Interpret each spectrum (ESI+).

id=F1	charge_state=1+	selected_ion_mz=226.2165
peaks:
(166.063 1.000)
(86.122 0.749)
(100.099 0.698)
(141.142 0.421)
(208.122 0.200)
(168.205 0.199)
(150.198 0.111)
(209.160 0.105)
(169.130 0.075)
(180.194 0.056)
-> Best ion formula, uncertain: C14H28NO+. A better scan would help confirm this. Much of the strong signal is not assigned to this ion. Retention 31.2 min.

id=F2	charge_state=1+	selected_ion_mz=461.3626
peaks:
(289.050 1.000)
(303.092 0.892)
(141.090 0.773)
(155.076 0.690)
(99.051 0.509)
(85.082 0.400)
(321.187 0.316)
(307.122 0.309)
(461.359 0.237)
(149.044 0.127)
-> Best ion formula, uncertain: C29H49O4+. Another ion of the same compound would help confirm this. Much of the strong signal is not assigned to this ion. Retention 31.2 min.

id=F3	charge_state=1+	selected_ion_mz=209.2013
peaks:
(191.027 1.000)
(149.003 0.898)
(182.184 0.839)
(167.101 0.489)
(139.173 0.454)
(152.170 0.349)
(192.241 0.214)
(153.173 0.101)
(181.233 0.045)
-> Best ion formula, uncertain: C13H25N2+. A better scan would help confirm this. Much of the strong signal is not assigned to this ion. Retention 31.5 min.

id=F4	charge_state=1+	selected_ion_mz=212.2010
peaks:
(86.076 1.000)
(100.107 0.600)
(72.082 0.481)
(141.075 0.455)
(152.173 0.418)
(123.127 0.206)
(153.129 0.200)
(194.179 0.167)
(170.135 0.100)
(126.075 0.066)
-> Losses from the precursor: C3H9N to 153.129. Small ions: 153.129 C10H17O+, 72.082 C4H10N+. Formula: undetermined. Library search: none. Retention 31.5 min.

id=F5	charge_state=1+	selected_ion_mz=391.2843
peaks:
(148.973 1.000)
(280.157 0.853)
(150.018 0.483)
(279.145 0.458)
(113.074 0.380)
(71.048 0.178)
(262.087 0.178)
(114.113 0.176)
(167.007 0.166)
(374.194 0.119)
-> Best ion formula, uncertain: C24H39O4+. A better scan would help confirm this. Much of the strong signal is not assigned to this ion. Retention 31.5 min.

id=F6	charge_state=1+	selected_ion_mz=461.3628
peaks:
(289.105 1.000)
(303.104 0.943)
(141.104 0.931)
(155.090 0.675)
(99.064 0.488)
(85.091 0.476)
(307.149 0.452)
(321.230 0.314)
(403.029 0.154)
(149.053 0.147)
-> Best ion formula, uncertain: C29H49O4+. Another ion of the same compound would help confirm this. Much of the strong signal is not assigned to this ion. Retention 31.6 min.

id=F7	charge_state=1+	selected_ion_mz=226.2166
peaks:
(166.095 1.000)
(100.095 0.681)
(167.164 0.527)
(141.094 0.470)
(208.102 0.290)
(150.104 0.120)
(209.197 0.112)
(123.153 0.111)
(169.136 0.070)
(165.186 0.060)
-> Best ion formula, uncertain: C14H28NO+. A better scan would help confirm this. Much of the strong signal is not assigned to this ion. Retention 32.0 min.

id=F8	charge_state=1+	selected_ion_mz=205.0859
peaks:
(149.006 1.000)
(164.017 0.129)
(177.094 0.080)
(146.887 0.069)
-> Best ion formula, uncertain: C12H13O3+. A better scan would help confirm this. Much of the strong signal is not assigned to this ion. Retention 32.1 min.

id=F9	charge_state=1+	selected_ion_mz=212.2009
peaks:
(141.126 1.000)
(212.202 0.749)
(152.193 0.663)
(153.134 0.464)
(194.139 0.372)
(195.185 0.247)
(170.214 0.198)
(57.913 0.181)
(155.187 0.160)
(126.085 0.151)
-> Best ion formula, uncertain: C13H26NO+. Much of the strong signal is not assigned to this ion. Retention 32.1 min.

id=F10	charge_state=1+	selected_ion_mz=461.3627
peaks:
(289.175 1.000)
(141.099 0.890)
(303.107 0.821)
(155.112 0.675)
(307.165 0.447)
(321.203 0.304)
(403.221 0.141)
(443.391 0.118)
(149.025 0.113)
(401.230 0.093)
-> Best ion formula, uncertain: C29H49O4+. Another ion of the same compound would help confirm this. Much of the strong signal is not assigned to this ion. Retention 32.2 min.

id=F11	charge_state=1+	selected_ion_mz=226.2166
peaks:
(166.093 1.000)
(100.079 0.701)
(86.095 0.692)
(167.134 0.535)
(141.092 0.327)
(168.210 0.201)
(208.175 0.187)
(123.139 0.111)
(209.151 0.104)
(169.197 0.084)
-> Best ion formula, uncertain: C14H28NO+. A better scan would help confirm this. Much of the strong signal is not assigned to this ion. Retention 32.4 min.

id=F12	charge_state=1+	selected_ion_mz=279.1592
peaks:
(149.023 1.000) "C8H5O3+ (loss of C8H18O)"
-> C16H23O4+; most likely C16H22O4 as [M+H]+. No structure assigned. Class: Benzene and substituted derivatives. Estimated probability 0.77. Retention 32.4 min.
Chance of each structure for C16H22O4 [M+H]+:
  Diisobutyl phthalate, CC(C)COC(=O)c1ccccc1C(=O)OCC(C)C: 0.26
  Dibutyl phthalate, CCCCOC(=O)c1ccccc1C(=O)OCCCC: 0.06
  Octyl hydrogen phthalate, CCCCCCCCOC(=O)c1ccccc1C(=O)O: 0.05
  none of these: 0.63

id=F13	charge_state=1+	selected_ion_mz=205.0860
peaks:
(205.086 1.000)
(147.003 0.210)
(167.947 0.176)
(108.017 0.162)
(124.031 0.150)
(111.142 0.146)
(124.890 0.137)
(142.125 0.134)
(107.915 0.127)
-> Best ion formula, uncertain: C12H13O3+. A better scan would help confirm this. Retention 32.7 min.

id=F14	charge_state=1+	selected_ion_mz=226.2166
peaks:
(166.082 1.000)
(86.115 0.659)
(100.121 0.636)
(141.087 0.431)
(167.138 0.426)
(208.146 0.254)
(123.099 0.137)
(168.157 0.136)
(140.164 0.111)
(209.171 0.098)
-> Best ion formula, uncertain: C14H28NO+. A better scan would help confirm this. Much of the strong signal is not assigned to this ion. Retention 32.8 min.

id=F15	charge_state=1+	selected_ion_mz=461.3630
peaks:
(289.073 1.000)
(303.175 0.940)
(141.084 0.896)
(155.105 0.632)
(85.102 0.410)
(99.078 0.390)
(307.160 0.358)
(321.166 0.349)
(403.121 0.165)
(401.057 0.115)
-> Small ions: 85.102 C6H13+. Formula: undetermined. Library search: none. Retention 32.8 min.

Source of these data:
Mass spectrometer: LTQ Velos ETD
Run details: method: lipidomics LC-MS/MS positive mode; run type: blank
Data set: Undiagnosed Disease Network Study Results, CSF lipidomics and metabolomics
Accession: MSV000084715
